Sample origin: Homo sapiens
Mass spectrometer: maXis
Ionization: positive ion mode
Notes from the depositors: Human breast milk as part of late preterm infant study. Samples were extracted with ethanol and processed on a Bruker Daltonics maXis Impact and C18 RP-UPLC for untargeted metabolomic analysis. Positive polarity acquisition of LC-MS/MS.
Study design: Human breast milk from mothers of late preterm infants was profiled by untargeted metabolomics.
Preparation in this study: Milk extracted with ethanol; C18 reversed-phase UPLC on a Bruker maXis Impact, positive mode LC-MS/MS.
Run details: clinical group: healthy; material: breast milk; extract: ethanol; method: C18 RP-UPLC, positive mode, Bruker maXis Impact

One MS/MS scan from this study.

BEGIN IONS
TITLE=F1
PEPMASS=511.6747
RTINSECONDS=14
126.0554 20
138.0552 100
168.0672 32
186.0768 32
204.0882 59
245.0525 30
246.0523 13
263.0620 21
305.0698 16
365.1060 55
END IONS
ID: Fragments with one fitting formula: 138.0552 C7H8NO2+, 126.0554 C6H8NO2+.
